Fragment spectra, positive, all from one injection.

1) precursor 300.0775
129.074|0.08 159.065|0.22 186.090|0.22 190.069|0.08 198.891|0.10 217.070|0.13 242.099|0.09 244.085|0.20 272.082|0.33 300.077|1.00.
Precursor loses CO to 272.082. Retention 4.7 min.

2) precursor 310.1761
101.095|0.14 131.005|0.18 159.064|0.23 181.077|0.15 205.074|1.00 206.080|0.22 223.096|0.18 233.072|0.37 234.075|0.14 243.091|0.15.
Ion formula probably C18H25NNaO2+. Another ion of the same compound would help confirm this. Some main peaks are unassigned, so the spectrum may be mixed. Retention 5.2 min.

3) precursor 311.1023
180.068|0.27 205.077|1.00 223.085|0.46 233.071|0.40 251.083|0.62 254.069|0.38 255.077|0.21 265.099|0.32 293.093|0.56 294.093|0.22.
C17H15N2O4+; most likely C17H14N2O4 as [M+H]+. No structure assigned. Retention 5.4 min.
Peak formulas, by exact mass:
293.093 = C17H13N2O3+ loss of H2O
265.099 = C16H13N2O2+ loss of CH2O2
255.077 = C14H11N2O3+ loss of C3H4O
251.083 = C15H11N2O2+ loss of C2H4O2
233.071 = C15H9N2O+ loss of C2H6O3
223.085 = C14H11N2O+ loss of C3H4O3
205.077 = C14H9N2+

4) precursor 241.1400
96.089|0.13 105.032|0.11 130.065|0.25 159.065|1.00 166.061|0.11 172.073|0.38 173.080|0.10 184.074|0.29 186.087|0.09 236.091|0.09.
Unknown. Retention 5.8 min.

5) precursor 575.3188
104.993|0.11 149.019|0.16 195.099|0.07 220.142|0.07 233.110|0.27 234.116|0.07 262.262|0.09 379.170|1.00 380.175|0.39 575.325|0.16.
Ion formula probably C30H48NaO9+. Retention 7.8 min.
Peak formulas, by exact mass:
575.325 = precursor
379.170 = C18H28NaO7+
195.099 = C9H16NaO3+
104.993 = C4H2NaO2+

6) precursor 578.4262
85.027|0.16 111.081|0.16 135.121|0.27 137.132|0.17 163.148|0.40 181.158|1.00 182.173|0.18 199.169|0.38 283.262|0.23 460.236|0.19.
By mass alone: 163.148 C12H19+. Retention 8.8 min.

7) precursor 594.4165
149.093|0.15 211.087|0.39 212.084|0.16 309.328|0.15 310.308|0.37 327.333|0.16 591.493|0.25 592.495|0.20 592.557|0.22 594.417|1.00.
No annotation. Retention 10.4 min.

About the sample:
Organism listed for the study: Homo sapiens
Mass spectrometer: maXis
Preparation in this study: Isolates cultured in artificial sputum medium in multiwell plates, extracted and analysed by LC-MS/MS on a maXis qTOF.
Medium: artificial sputum medium
Material: culture
Project: CF Strains ASM Media
Accession: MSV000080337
